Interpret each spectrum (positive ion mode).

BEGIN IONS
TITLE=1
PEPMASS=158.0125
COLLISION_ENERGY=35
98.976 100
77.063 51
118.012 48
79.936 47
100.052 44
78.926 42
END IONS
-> Reads as inorganic or metal-containing ion. A better scan would help confirm this. (p = 0.78). It comes off at 14.5 min.

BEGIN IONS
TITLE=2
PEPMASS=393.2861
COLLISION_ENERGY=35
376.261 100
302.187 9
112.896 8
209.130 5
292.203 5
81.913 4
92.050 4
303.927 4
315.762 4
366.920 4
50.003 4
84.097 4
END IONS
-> Tentatively CC(C)(C)C(=O)Nc1cc(NC(=O)C(C)(C)C)cc(NC(=O)C(C)(C)C)c1 or a related isomer (C21H33N3O3, [M+NH4]+). Class: Benzene and substituted derivatives. (p = 0.51). It comes off at 14.5 min.
Fragment ions: m/z 92.050 C6H6N+ | m/z 292.203 C16H26N3O2+ | m/z 376.261 C21H34N3O3+ (loss of NH3)
Chance of each structure for C21H33N3O3 [M+NH4]+: CC(C)(C)C(=O)Nc1cc(NC(=O)C(C)(C)C)cc(NC(=O)C(C)(C)C)c1 (0.42) | not listed (0.58)

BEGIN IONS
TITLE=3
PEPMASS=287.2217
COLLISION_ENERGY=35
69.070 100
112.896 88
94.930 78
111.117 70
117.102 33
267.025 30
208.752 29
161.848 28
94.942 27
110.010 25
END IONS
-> Ion formula C16H31O4+; adduct and structure open. A better scan would help confirm this. Some main peaks are unassigned, so the spectrum may be mixed. It comes off at 14.5 min.

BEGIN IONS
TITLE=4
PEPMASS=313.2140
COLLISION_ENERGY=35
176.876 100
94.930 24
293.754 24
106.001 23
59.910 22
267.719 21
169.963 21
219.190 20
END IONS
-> Ion formula C16H34KO3+; adduct and structure open. This ion alone may not settle the call. Some main peaks are unassigned, so the spectrum may be mixed. It comes off at 14.5 min.

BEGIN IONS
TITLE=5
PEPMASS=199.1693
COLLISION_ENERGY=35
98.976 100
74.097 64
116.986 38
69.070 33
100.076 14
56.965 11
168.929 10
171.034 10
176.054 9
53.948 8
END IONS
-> Best ion formula, uncertain: C12H23O2+. Some main peaks are unassigned, so the spectrum may be mixed. It comes off at 14.5 min.

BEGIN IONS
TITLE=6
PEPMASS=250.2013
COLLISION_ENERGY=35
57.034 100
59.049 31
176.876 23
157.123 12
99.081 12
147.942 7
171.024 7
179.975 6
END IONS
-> Best ion formula, uncertain: C12H28NO4+. (p = 0.67). It comes off at 14.5 min.
Fragment ions: m/z 57.034 C3H5O+ | m/z 59.049 C3H7O+ | m/z 99.081 C6H11O+ | m/z 157.123 C9H17O2+ (loss of C3H11NO2)
Chance of each structure for C12H24O4 [M+NH4]+: C=CCOCC(C)OCC(C)OCC(C)O (0.31) | 2-[2-(2-prop-2-enoxypropoxy)propoxy]propan-1-ol, C=CCOC(C)COC(C)COC(C)CO (0.05) | not listed (0.64)

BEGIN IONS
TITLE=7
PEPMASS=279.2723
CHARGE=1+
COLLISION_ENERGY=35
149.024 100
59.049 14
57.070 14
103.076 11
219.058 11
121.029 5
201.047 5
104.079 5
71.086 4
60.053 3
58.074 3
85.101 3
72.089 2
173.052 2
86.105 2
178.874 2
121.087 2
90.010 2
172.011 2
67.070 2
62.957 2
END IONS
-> Ion formula C15H36NO3+; adduct and structure open. The selected precursor is its M+1 isotope peak. The spectrum may be mixed. It comes off at 14.5 min.

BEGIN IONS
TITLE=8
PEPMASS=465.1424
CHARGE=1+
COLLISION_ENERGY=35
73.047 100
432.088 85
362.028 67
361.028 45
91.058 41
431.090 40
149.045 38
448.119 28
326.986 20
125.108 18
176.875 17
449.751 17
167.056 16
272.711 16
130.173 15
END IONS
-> Reads as metal adduct ion. (p = 0.81). It comes off at 14.5 min.

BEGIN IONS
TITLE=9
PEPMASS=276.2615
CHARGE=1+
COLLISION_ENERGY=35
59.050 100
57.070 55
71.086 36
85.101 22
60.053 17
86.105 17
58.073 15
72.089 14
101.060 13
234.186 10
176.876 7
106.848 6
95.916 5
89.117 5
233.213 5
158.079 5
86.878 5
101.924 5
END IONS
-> Ion C16H35O3+, likely [M+H]+ of C16H34O3; structure open. The selected precursor is its M+1 isotope peak. (p = 0.92). It comes off at 14.5 min.

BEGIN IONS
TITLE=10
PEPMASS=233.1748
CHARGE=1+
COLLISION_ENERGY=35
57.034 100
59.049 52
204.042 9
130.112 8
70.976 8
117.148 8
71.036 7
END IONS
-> Best ion formula, uncertain: C12H25O4+. (p = 0.89). It comes off at 14.5 min.
Fragment ions: m/z 57.034 C3H5O+ | m/z 59.049 C3H7O+
Chance of each structure: Tetrapropylene glycol, CC(O)COC(C)COC(C)COC(C)CO as [M+H-H2O]+ (0.11) | 3-[3-(3-prop-2-enoxypropoxy)propoxy]propan-1-ol, C=CCOCCCOCCCOCCCO as [M+H]+ (0.03) | not listed (0.86)

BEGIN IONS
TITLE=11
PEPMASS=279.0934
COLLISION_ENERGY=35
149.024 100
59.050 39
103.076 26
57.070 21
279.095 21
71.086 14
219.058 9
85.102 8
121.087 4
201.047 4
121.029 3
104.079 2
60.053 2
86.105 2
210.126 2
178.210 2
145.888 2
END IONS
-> Best ion formula, uncertain: C18H16OP+. Some main peaks are unassigned, so the spectrum may be mixed. The spectrum may be mixed. It comes off at 14.5 min.

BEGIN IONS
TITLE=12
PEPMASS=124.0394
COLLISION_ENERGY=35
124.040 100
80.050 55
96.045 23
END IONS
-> Ion C6H6NO2+, likely [M+H]+ of C6H5NO2; structure open. A better scan would help confirm this. (p = 0.78). It comes off at 14.5 min.
Fragment ions: m/z 80.050 C5H6N+ (loss of CO2) | m/z 96.045 C5H6NO+ (loss of CO) | m/z 124.040 precursor
Chance of each structure for C6H5NO2 [M+H]+: nicotinic acid, O=C(O)c1cccnc1 (0.44) | Isonicotinic acid, O=C(O)c1ccncc1 (0.20) | Picolinic acid, O=C(O)c1ccccn1 (0.03) | not listed (0.33)

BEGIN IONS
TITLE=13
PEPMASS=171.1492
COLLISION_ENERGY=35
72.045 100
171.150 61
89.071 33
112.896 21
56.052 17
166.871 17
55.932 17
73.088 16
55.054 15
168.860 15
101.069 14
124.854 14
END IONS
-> [M+H]+ of C9H18N2O; best candidate, uncertain: 3-Cyclohexyl-1,1-dimethylurea, CN(C)C(=O)NC1CCCCC1. A better scan would help confirm this. (p = 0.54). It comes off at 14.5 min.
Fragment ions: m/z 55.054 C4H7+ | m/z 72.045 C3H6NO+ (loss of C6H13N) | m/z 89.071 C3H9N2O+ (loss of C6H10) | m/z 171.150 precursor
Chance of each structure for C9H18N2O [M+H]+: 3-Cyclohexyl-1,1-dimethylurea, CN(C)C(=O)NC1CCCCC1 (0.54) | not listed (0.46)

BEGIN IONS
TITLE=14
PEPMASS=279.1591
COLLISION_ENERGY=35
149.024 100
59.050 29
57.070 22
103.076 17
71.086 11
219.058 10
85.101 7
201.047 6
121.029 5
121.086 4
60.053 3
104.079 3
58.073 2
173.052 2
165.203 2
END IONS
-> Tentative formulas, best first: C16H23O4+ (score 0.89, explains 72%). The first would be C16H22O4 as [M+H]+. Under C16H23O4+: peaks explained: 149.024 C8H5O3+, 121.086 C5H13O3+, 121.029 C7H5O2+, 103.076 C5H11O2+, 85.101 C6H13+, 71.086 C5H11+, 59.050 C3H7O+, 57.070 C4H9+. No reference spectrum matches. It comes off at 14.6 min.

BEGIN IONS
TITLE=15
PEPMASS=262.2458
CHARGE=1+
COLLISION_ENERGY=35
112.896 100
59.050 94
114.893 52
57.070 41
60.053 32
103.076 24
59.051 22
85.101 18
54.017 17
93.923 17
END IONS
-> Ion formula C15H33O3+; adduct and structure open. The selected precursor is its M+1 isotope peak. It comes off at 14.6 min.

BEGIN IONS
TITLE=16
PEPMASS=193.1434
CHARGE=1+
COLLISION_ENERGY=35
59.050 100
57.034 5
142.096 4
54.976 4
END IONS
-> Ion C9H21O4+, likely [M+H]+ of C9H20O4; structure open. (p = 0.71). It comes off at 14.6 min.
Fragment ions: m/z 57.034 C3H5O+ | m/z 59.050 C3H7O+
Chance of each structure for C9H20O4 [M+H]+: 2-[2-(2-hydroxypropoxy)propoxy]propan-1-ol, CC(O)COC(C)COC(C)CO (0.30) | 3-[3-(3-hydroxypropoxy)propoxy]propan-1-ol, OCCCOCCCOCCCO (0.10) | CC(CO)OCCCOCCCO (in silico) (0.03) | not listed (0.57)

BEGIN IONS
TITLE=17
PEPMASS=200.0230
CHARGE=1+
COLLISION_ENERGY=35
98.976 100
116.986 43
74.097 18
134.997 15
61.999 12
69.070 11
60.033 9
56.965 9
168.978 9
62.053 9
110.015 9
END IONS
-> Reads as inorganic or metal-containing ion. (p = 0.80). It comes off at 14.6 min.

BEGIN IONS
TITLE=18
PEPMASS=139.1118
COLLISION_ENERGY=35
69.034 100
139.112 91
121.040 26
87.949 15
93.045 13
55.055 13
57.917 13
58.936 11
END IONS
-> Tentatively Isophorone, CC1=CC(=O)CC(C)(C)C1 or a related isomer (C9H14O, [M+H]+). A better scan would help confirm this. (p = 0.52). It comes off at 14.6 min.
Fragment ions: m/z 55.055 C4H7+ (loss of C5H8O) | m/z 69.034 C4H5O+ (loss of C5H10) | m/z 139.112 precursor
Chance of each structure for C9H14O [M+H]+: Isophorone, CC1=CC(=O)CC(C)(C)C1 (0.48) | 3,4,5-trimethylcyclohex-2-en-1-one, CC1=CC(=O)CC(C)C1C (0.06) | 4-ethyl-3,4-dimethylcyclopent-2-en-1-one, CCC1(C)CC(=O)C=C1C (0.05) | 5-ethyl-3-methylcyclohex-2-en-1-one, CCC1CC(=O)C=C(C)C1 (0.03) | not listed (0.38)

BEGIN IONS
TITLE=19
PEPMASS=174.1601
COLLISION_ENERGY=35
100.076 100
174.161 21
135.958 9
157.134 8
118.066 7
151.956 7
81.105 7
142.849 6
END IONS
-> [M+H]+ of C8H19N3O; best candidate, uncertain: N-[3-(3-aminopropylamino)propyl]acetamide, CC(=O)NCCCNCCCN. Class: Carboxylic acids and derivatives. A better scan would help confirm this. (p = 0.59). It comes off at 14.6 min.
Fragment ions: m/z 100.076 C5H10NO+ (loss of C3H10N2) | m/z 157.134 C8H17N2O+ (loss of NH3) | m/z 174.161 precursor
Chance of each structure for C8H19N3O [M+H]+: N-[3-(3-aminopropylamino)propyl]acetamide, CC(=O)NCCCNCCCN (0.59) | not listed (0.41)

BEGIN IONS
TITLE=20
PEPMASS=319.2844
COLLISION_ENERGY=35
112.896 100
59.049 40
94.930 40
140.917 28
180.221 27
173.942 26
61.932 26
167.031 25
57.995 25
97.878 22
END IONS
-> Best ion formula, uncertain: C18H39O4+. This ion alone may not settle the call. Some main peaks are unassigned, so the spectrum may be mixed. It comes off at 14.6 min.

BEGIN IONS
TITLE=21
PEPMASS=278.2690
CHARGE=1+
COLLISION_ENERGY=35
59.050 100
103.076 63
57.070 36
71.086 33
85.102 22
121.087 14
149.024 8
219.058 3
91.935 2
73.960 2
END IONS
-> Tentatively 1-[2-(2-methoxyethoxy)ethoxy]decane, CCCCCCCCCCOCCOCCOC or a related isomer (C15H32O3, [M+NH4]+). Class: Organooxygen compounds. (p = 0.52). It comes off at 14.6 min.
Fragment ions: m/z 57.070 C4H9+ | m/z 59.050 C3H7O+ | m/z 71.086 C5H11+ | m/z 85.102 C6H13+ | m/z 103.076 C5H11O2+ | m/z 121.087 C5H13O3+
Chance of each structure for C15H32O3 [M+NH4]+: 1-[2-(2-methoxyethoxy)ethoxy]decane, CCCCCCCCCCOCCOCCOC (0.52) | 2-(1-decoxypropan-2-yloxy)ethanol, CCCCCCCCCCOCC(C)OCCO (0.04) | not listed (0.44)

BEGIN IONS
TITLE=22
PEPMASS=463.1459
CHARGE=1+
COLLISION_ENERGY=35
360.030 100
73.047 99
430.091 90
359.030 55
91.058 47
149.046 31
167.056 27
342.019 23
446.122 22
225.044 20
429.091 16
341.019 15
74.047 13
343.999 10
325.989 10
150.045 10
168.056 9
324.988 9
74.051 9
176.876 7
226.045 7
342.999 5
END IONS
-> Reads as siloxane background ion. (p = 0.95). It comes off at 14.6 min.

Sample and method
Source: Vibrio cholerae
Instrument: Thermo Fusion Orbitrap
Study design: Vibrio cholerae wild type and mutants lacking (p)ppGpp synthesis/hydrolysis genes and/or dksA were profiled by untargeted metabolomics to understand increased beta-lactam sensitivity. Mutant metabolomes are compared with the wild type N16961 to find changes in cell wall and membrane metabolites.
This injection: strain: N16961 background; material: bacterial cells; method: hilic pos; sample source: Bacterial origin; factor: mutanat
Study: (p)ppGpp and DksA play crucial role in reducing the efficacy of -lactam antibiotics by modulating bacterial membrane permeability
